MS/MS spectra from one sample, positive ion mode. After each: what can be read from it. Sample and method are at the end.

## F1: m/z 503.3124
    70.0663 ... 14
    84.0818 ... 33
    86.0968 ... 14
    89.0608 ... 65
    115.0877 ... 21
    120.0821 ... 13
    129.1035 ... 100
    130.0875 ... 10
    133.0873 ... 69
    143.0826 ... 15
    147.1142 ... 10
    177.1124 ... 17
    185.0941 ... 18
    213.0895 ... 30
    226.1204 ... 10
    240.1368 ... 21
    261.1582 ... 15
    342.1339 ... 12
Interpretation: Small ions: 115.0877 C5H11N2O+, 89.0608 C4H9O2+, 86.0968 C5H12N+, 84.0818 C5H10N+, 70.0663 C4H8N+. Commonly read as 89.0608 (polyethylene glycol unit), 84.0818 (lysine or pipecolate immonium), though other structures fit. Ranked ion formulas (unconfirmed): C28H43N2O6+ 0.16. Elutes at 3.4 min.

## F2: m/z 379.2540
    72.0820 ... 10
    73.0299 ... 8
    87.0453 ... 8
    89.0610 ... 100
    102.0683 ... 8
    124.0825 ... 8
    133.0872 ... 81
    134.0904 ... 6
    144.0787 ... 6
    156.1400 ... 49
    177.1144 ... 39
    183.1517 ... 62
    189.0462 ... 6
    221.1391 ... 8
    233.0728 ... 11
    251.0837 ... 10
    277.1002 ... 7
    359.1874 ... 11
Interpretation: Small ions: 156.1400 C9H18NO+, 89.0610 C4H9O2+, 87.0453 C4H7O2+, 73.0299 C3H5O2+, 72.0820 C4H10N+. Commonly read as 89.0610 (polyethylene glycol unit), though other structures fit. Elutes at 3.8 min.

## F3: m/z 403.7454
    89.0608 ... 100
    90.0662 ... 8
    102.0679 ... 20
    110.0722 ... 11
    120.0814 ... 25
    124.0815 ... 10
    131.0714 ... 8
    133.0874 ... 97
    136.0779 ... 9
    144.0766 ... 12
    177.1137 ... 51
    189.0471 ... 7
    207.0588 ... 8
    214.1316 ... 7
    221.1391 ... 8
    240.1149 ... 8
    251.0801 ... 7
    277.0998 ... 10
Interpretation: Small ions: 89.0608 C4H9O2+. Commonly read as 89.0608 (polyethylene glycol unit), though other structures fit. Elutes at 3.9 min.

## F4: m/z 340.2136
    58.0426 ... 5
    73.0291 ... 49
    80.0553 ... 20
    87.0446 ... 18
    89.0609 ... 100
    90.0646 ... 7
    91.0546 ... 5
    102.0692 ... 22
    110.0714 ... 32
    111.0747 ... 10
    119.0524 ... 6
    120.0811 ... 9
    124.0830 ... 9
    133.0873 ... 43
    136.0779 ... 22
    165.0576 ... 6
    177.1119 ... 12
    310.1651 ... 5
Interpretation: Small ions: 89.0609 C4H9O2+, 87.0446 C4H7O2+, 73.0291 C3H5O2+. Commonly read as 89.0609 (polyethylene glycol unit), though other structures fit. Elutes at 3.7 min.

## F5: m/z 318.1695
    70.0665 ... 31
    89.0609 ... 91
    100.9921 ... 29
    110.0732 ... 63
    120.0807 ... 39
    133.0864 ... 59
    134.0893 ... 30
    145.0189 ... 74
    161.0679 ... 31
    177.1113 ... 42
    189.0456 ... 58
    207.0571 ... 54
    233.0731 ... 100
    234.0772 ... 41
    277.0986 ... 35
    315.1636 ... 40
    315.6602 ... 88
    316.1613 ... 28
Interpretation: Small ions: 89.0609 C4H9O2+, 70.0665 C4H8N+. Commonly read as 89.0609 (polyethylene glycol unit), 70.0665 (proline immonium), though other structures fit. Elutes at 3.6 min.

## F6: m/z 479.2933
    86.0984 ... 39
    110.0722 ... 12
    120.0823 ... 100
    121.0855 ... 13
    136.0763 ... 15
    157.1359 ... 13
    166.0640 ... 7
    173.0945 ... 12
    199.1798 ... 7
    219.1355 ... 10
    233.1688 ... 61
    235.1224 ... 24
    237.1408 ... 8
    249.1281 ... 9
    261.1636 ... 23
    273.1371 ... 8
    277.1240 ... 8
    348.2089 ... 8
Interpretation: Small ions: 86.0984 C5H12N+. Commonly read as 86.0984 (leucine or isoleucine immonium), though other structures fit. Ranked ion formulas (unconfirmed): C26H43N2O4S+ 0.10. Elutes at 3.6 min.

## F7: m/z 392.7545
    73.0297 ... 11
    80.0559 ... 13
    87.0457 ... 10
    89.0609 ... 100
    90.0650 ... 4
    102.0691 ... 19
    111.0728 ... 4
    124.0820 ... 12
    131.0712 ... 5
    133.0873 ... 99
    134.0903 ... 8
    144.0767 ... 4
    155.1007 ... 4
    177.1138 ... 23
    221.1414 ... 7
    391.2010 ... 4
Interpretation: Small ions: 89.0609 C4H9O2+, 87.0457 C4H7O2+, 73.0297 C3H5O2+. Commonly read as 89.0609 (polyethylene glycol unit), though other structures fit. Elutes at 3.8 min.

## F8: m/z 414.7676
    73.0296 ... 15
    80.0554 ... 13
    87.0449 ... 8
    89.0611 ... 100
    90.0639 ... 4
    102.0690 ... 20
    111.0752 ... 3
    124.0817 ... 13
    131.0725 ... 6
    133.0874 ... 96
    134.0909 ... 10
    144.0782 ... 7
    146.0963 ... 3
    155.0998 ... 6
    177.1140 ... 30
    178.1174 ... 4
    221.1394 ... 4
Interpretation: Small ions: 89.0611 C4H9O2+, 87.0449 C4H7O2+, 73.0296 C3H5O2+. Commonly read as 89.0611 (polyethylene glycol unit), though other structures fit. Elutes at 3.9 min.

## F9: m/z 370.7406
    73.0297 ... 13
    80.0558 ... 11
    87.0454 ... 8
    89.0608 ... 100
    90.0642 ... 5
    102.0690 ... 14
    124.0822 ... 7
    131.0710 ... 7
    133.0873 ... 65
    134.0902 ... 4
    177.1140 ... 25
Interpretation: Small ions: 89.0608 C4H9O2+, 87.0454 C4H7O2+, 73.0297 C3H5O2+. Commonly read as 89.0608 (polyethylene glycol unit), though other structures fit. Elutes at 3.8 min.

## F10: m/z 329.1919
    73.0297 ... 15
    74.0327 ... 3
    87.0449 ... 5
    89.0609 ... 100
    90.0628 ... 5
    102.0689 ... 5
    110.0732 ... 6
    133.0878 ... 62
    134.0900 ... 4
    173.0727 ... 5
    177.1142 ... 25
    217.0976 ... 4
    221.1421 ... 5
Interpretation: Small ions: 89.0609 C4H9O2+, 73.0297 C3H5O2+. Commonly read as 89.0609 (polyethylene glycol unit), though other structures fit. Elutes at 3.6 min.

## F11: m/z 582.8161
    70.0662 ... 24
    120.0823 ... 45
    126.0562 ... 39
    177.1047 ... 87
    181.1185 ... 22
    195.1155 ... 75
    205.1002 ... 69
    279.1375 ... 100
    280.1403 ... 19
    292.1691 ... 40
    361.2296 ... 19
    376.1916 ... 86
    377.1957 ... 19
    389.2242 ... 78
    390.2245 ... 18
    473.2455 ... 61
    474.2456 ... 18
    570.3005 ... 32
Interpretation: Small ions: 70.0662 C4H8N+. Commonly read as 70.0662 (proline immonium), though other structures fit. Elutes at 3.8 min.

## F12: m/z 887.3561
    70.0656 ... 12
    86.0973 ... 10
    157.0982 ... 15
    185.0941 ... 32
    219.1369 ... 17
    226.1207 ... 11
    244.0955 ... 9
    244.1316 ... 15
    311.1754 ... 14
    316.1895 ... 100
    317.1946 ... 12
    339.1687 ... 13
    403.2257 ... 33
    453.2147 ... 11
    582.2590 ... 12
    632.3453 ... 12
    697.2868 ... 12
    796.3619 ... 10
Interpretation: Small ions: 86.0973 C5H12N+, 70.0656 C4H8N+. Elutes at 3.5 min.

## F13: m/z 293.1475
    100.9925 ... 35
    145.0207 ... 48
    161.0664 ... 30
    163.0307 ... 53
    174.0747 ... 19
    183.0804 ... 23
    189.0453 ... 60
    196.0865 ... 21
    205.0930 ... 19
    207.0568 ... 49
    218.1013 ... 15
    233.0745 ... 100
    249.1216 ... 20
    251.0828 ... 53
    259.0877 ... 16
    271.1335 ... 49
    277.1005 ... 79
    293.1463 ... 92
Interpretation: Probably not a sample metabolite as such: calcium adduct ion, CaC15H25O3+. Elutes at 3.5 min.

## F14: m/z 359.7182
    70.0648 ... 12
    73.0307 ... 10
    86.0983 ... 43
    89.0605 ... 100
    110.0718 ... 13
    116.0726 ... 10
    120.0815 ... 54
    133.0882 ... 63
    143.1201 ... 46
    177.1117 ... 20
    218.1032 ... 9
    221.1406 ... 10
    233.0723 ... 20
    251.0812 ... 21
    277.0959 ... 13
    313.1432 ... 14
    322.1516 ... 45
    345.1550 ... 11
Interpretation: Small ions: 89.0605 C4H9O2+, 86.0983 C5H12N+, 70.0648 C4H8N+. Commonly read as 89.0605 (polyethylene glycol unit), 86.0983 (leucine or isoleucine immonium), though other structures fit. Elutes at 3.7 min.

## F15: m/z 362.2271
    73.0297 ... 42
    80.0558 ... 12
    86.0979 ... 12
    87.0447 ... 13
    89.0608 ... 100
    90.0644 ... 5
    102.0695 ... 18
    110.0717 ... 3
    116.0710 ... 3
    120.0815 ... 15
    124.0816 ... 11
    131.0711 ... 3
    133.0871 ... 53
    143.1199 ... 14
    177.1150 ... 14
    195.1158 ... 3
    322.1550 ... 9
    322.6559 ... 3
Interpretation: Small ions: 89.0608 C4H9O2+, 87.0447 C4H7O2+, 86.0979 C5H12N+, 73.0297 C3H5O2+. Commonly read as 89.0608 (polyethylene glycol unit), though other structures fit. Elutes at 3.8 min.

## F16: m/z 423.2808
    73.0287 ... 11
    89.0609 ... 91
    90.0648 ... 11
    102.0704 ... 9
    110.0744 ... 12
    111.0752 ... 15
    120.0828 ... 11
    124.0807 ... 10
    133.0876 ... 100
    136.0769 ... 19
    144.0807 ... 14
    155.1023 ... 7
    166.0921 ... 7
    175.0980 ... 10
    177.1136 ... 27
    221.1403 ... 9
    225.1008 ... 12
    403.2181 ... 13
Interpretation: Small ions: 89.0609 C4H9O2+, 73.0287 C3H5O2+. Commonly read as 89.0609 (polyethylene glycol unit), though other structures fit. Elutes at 3.9 min.

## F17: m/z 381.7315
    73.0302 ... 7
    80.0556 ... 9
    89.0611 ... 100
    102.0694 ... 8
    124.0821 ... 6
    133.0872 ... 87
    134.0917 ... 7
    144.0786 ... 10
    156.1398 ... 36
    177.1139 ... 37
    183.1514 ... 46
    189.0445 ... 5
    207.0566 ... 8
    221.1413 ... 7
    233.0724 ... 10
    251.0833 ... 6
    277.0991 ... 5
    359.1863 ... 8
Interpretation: Small ions: 89.0611 C4H9O2+, 73.0302 C3H5O2+. Commonly read as 89.0611 (polyethylene glycol unit), though other structures fit. Elutes at 3.8 min.

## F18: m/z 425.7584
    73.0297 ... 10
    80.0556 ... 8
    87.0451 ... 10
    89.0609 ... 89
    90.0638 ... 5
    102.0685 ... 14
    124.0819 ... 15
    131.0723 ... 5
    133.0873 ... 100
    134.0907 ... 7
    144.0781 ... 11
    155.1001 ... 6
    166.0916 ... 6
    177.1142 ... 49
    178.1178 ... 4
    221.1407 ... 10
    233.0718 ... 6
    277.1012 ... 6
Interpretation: Small ions: 89.0609 C4H9O2+, 87.0451 C4H7O2+, 73.0297 C3H5O2+. Commonly read as 89.0609 (polyethylene glycol unit), though other structures fit. Elutes at 3.9 min.

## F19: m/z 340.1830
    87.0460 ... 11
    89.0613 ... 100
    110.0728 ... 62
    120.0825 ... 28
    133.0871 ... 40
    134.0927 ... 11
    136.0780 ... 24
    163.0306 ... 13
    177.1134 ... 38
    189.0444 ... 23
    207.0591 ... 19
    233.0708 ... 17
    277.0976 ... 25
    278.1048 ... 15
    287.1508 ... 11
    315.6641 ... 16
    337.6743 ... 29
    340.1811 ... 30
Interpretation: Small ions: 89.0613 C4H9O2+, 87.0460 C4H7O2+. Commonly read as 89.0613 (polyethylene glycol unit), though other structures fit. Elutes at 3.7 min.

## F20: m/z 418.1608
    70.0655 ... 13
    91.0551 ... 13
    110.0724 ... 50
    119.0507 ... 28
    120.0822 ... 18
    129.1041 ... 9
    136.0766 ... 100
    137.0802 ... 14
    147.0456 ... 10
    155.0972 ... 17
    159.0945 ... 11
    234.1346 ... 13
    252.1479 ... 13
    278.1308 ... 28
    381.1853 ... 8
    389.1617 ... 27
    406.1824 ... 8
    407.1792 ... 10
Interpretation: Small ions: 129.1041 C6H13N2O+, 70.0655 C4H8N+. Ranked ion formulas (unconfirmed): C20H24N3O7+ 0.22. Elutes at 3.6 min.

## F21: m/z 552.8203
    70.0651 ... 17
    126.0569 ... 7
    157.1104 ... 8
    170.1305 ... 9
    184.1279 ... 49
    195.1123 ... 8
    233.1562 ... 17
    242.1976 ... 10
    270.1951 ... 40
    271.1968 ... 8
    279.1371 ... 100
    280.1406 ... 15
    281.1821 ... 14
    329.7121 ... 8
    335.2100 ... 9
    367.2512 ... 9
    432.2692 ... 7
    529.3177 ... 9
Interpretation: Small ions: 126.0569 C6H8NO2+, 70.0651 C4H8N+. Commonly read as 70.0651 (proline immonium), though other structures fit. Elutes at 3.3 min.

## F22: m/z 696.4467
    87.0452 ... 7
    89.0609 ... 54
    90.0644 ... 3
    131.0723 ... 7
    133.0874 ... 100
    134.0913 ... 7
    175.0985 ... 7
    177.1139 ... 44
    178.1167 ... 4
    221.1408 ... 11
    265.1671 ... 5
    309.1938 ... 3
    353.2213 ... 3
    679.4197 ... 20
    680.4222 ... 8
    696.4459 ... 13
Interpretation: Ion formula probably C30H66NO16+. A better scan would help confirm this. Elutes at 3.7 min.
Fragment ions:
- 87.0452: C4H7O2+
- 89.0609: C4H9O2+
- 133.0874: C6H13O3+
- 177.1139: C8H17O4+
- 696.4459: C30H66NO16+ (precursor)
Structure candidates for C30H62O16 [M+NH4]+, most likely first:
- 30% HO-PEG15-OH, OCCOCCOCCOCCOCCOCCOCCOCCOCCOCCOCCOCCOCCOCCOCCO
- 70% other

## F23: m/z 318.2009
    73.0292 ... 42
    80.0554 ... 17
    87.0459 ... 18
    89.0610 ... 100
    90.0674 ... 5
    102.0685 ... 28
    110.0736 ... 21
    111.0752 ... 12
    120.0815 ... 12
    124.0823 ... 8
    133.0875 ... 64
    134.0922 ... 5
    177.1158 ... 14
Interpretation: Small ions: 89.0610 C4H9O2+, 87.0459 C4H7O2+, 73.0292 C3H5O2+. Commonly read as 89.0610 (polyethylene glycol unit), though other structures fit. Elutes at 3.7 min.

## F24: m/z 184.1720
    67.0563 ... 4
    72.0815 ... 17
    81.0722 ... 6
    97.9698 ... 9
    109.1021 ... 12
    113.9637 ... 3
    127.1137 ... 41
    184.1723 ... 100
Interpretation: Small ions: 127.1137 C8H15O+, 109.1021 C8H13+, 72.0815 C4H10N+. Ranked ion formulas (unconfirmed): C11H22NO+ 0.28. Elutes at 3.9 min.

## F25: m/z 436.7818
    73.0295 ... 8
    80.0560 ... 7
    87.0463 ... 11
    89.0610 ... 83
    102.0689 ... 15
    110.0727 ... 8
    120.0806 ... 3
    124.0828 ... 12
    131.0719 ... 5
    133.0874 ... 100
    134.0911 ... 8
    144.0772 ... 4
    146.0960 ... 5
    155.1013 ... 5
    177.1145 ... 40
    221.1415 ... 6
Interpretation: Small ions: 89.0610 C4H9O2+, 73.0295 C3H5O2+. Commonly read as 89.0610 (polyethylene glycol unit), though other structures fit. Elutes at 3.9 min.

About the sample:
Organism or sample type: Homo sapiens
Acquired on: maXis
Extract: methanol
Time: time point 8
Material: saliva
Treatment: after tooth brushing
Study: SEED - Saliva Metabolomics
